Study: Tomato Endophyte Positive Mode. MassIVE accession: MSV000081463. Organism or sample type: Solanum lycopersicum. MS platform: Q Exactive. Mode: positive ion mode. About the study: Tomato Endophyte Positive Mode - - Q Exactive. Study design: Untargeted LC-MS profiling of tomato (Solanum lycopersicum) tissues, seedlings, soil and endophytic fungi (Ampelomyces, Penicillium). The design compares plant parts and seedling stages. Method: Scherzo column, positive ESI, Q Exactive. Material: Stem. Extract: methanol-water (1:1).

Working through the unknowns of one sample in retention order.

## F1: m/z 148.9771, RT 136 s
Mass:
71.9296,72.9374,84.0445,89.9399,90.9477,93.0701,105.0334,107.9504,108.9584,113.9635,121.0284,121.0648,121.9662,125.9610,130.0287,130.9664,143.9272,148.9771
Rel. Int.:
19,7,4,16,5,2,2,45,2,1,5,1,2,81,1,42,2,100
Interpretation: Likely iron adduct ion: FeC2H7NO3+.

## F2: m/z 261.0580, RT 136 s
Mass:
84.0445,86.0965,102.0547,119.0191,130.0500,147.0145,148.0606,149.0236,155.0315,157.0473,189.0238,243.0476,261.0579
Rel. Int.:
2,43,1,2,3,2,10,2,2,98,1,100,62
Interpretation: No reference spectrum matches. No confident formula. Mass differences fit H2O to 243.0476.

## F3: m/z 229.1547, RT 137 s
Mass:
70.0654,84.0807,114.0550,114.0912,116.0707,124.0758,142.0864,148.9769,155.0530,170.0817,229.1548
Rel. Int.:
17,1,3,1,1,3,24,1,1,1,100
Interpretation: Tentatively Tmap, CC(C(=O)N1CCCC1C(=O)[O-])[N+](C)(C)C (C11H21N2O3, [M]+).
Annotated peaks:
- 70.0654: C4H8N+
- 114.0550: C5H8NO2+
- 116.0707: C5H10NO2+
- 124.0758: C7H10NO+
- 142.0864: C7H12NO2+ (loss of C4H9NO)
- 170.0817: C8H12NO3+ (loss of C3H9N)
- 229.1548: C11H21N2O3+ (precursor)
Chance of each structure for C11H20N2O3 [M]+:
- Tmap, CC(C(=O)N1CCCC1C(=O)[O-])[N+](C)(C)C (69%)
- not listed (31%)

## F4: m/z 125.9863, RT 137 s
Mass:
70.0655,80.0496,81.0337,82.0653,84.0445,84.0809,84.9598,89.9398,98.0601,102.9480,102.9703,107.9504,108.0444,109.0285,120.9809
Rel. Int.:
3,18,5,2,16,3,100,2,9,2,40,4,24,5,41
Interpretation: Likely calcium adduct ion: CaC3H4NO2+.

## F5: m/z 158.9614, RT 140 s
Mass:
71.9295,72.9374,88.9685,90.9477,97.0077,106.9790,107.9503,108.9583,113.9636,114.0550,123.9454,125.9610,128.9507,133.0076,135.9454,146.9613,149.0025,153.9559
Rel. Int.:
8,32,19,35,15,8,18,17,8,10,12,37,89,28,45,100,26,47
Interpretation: Reads as inorganic or metal-containing ion.

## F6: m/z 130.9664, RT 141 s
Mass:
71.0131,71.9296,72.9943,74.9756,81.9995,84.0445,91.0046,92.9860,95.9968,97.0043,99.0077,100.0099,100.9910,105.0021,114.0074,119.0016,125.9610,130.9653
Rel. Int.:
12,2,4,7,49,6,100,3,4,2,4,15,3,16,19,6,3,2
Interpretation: Likely iron adduct ion: FeC2H5NO2+. A better scan would help confirm this.

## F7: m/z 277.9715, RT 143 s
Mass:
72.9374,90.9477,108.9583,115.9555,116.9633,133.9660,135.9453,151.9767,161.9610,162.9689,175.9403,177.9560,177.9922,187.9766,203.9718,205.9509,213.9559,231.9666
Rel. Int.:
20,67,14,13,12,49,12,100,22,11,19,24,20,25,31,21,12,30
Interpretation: Reads as inorganic or metal-containing ion.

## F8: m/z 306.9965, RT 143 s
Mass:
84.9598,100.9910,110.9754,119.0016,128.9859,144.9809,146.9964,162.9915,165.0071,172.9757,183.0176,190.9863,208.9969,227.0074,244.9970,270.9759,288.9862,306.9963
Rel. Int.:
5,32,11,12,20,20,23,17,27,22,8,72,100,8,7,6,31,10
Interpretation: Likely calcium adduct ion: CaC8H11O10+.

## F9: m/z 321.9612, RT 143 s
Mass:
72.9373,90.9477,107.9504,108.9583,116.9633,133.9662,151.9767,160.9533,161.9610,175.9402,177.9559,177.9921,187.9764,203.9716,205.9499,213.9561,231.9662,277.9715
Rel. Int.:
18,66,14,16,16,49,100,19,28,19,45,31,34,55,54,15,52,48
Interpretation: Reads as inorganic or metal-containing ion.

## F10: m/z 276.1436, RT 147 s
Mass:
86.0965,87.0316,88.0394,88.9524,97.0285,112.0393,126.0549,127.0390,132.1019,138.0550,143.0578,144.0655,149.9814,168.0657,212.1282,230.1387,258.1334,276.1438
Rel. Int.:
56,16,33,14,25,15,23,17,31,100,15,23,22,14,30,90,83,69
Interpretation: Tentative composition C12H22NO6+.
Annotated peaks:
- 86.0965: C5H12N+
- 88.0394: C3H6NO2+
- 97.0285: C5H5O2+
- 112.0393: C5H6NO2+
- 126.0549: C6H8NO2+
- 127.0390: C6H7O3+
- 132.1019: C6H14NO2+
- 138.0550: C7H8NO2+
- 144.0655: C6H10NO3+
- 212.1282: C11H18NO3+ (loss of CH2O2 + H2O)
- 230.1387: C11H20NO4+ (loss of CH2O2)
- 258.1334: C12H20NO5+ (loss of H2O)
- 276.1438: C12H22NO6+ (precursor)
Chance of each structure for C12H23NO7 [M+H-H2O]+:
- CC(C)CC(NCC(=O)C(O)C(O)C(O)CO)C(=O)O (14%)
- not listed (86%)

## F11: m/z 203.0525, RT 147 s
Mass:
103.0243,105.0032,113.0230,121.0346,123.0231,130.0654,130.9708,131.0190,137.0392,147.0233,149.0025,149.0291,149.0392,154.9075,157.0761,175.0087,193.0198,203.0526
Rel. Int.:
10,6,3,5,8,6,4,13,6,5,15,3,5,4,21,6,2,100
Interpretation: Tentative composition C6H12NaO6+. A better scan would help confirm this.

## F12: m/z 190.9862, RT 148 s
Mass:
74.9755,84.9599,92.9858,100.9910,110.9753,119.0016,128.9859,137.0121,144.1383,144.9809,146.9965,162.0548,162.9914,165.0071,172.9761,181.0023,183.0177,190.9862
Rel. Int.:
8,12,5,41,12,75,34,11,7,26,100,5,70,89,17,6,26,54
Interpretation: Likely calcium adduct ion: CaC4H7O6+.

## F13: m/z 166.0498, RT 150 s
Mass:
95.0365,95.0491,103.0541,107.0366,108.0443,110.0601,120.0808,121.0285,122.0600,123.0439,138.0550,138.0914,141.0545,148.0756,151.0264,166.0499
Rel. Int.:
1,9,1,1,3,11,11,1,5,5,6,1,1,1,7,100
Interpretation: Likely formula C8H7NO3 ([M+H]+, ion C8H8NO3+).
Annotated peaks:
- 95.0365: C5H5NO+•
- 95.0491: C6H7O+ (loss of C2HNO2)
- 108.0443: C6H6NO+ (loss of C2H2O2)
- 110.0601: C6H8NO+ (loss of C2O2)
- 121.0285: C7H5O2+ (loss of CH3NO)
- 122.0600: C7H8NO+ (loss of CO2)
- 123.0439: C7H7O2+ (loss of HNCO)
- 138.0550: C7H8NO2+ (loss of CO)
- 151.0264: C7H5NO3+•
- 166.0499: C8H8NO3+ (precursor)
Chance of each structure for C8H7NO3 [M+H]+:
- Coixol, COc1ccc2nc(O)oc2c1 (45%)
- 5-methoxy-3H-1,3-benzoxazol-2-one, COc1ccc2oc(=O)[nH]c2c1 (11%)
- not listed (44%)

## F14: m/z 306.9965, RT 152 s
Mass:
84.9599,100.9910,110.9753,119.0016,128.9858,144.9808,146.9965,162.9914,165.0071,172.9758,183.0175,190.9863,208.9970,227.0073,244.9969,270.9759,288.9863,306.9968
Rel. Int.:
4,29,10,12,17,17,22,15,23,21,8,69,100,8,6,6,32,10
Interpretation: Likely calcium adduct ion: CaC8H11O10+.

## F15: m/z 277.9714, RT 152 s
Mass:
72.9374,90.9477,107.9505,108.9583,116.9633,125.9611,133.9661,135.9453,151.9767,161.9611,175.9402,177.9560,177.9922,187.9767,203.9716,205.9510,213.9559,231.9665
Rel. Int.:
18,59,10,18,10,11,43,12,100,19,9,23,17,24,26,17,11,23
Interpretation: Reads as inorganic or metal-containing ion.

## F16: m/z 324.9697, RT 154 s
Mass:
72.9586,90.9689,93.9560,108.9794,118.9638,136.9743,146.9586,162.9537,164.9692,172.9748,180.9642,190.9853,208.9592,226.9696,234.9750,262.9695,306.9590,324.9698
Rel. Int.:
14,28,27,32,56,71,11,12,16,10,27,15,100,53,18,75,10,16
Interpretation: Reads as inorganic or metal-containing ion.

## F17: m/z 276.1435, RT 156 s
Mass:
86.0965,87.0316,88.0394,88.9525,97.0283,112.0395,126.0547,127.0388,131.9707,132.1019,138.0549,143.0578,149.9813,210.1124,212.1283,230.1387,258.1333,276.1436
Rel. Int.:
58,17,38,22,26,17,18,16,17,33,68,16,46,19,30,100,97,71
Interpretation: Tentative composition C12H22NO6+.
Annotated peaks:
- 86.0965: C5H12N+
- 88.0394: C3H6NO2+
- 97.0283: C5H5O2+
- 112.0395: C5H6NO2+
- 126.0547: C6H8NO2+
- 127.0388: C6H7O3+
- 132.1019: C6H14NO2+
- 138.0549: C7H8NO2+
- 210.1124: C11H16NO3+ (loss of CH6O3)
- 212.1283: C11H18NO3+ (loss of CH2O2 + H2O)
- 230.1387: C11H20NO4+ (loss of CH2O2)
- 258.1333: C12H20NO5+ (loss of H2O)
- 276.1436: C12H22NO6+ (precursor)
Chance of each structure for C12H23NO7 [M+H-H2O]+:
- CC(C)CC(NCC(=O)C(O)C(O)C(O)CO)C(=O)O (14%)
- not listed (86%)

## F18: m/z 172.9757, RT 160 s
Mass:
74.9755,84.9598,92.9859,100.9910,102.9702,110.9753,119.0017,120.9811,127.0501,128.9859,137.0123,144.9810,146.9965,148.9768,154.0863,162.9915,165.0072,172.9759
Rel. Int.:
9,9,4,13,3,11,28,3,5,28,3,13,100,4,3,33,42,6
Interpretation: Likely calcium adduct ion: CaC4H5O5+.

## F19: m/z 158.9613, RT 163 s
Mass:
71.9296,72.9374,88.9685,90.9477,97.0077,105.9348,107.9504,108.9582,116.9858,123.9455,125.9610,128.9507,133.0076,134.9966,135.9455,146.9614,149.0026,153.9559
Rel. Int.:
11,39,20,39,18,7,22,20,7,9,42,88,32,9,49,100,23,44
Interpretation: Reads as inorganic or metal-containing ion.

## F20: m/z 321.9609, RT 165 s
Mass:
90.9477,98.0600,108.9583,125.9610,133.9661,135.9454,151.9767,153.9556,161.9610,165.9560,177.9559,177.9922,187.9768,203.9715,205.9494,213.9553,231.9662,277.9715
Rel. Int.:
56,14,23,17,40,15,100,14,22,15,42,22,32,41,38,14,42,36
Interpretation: Reads as inorganic or metal-containing ion.

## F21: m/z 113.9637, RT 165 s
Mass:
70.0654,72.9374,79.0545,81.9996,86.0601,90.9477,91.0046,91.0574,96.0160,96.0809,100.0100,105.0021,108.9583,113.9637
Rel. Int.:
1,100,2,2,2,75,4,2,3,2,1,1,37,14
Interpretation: Likely iron adduct ion: FeC2H4NO+.

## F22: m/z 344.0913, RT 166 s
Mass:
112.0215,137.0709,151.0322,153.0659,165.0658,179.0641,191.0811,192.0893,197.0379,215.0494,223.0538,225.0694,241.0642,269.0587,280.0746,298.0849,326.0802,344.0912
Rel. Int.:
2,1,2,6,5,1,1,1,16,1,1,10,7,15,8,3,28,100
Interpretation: Likely formula C13H17N3O6S ([M+H]+, ion C13H18N3O6S+).
Annotated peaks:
- 112.0215: C5H6NS+
- 151.0322: C7H7N2S+
- 153.0659: C7H9N2O2+
- 165.0658: C8H9N2O2+
- 191.0811: C10H11N2O2+
- 197.0379: C8H9N2O2S+
- 223.0538: C10H11N2O2S+
- 225.0694: C10H13N2O2S+
- 241.0642: C10H13N2O3S+
- 269.0587: C11H13N2O4S+ (loss of C2H5NO2)
- 280.0746: C12H14N3O3S+ (loss of CH2O2 + H2O)
- 298.0849: C12H16N3O4S+ (loss of CH2O2)
- 326.0802: C13H16N3O5S+ (loss of H2O)
- 344.0912: C13H18N3O6S+ (precursor)

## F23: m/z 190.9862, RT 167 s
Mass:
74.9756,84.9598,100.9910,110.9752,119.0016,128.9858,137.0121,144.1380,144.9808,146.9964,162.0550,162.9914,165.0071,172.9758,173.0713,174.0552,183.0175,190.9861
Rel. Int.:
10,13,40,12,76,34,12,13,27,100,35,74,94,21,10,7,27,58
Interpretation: Likely calcium adduct ion: CaC4H7O6+.

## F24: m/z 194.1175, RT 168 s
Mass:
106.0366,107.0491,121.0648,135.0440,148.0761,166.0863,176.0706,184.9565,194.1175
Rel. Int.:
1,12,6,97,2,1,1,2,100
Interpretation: [M]+ of C11H16NO2; a weak lead is (4-carboxyphenyl)methyl-trimethylazanium, C[N+](C)(C)Cc1ccc(C(=O)O)cc1 or something close to it.
Annotated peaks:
- 107.0491: C7H7O+ (loss of C4H9NO)
- 121.0648: C8H9O+ (loss of C3H7NO)
- 135.0440: C8H7O2+ (loss of C3H9N)
- 194.1175: C11H16NO2+ (precursor)
Chance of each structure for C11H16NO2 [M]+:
- (4-carboxyphenyl)methyl-trimethylazanium, C[N+](C)(C)Cc1ccc(C(=O)O)cc1 (34%)
- (3-carboxyphenyl)methyl-trimethylazanium, C[N+](C)(C)Cc1cccc(C(=O)O)c1 (6%)
- not listed (60%)

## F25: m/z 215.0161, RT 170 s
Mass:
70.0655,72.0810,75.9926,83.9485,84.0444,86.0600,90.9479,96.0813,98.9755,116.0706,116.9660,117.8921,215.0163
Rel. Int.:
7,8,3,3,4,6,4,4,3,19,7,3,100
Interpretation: Reads as inorganic or metal-containing ion. A better scan would help confirm this.
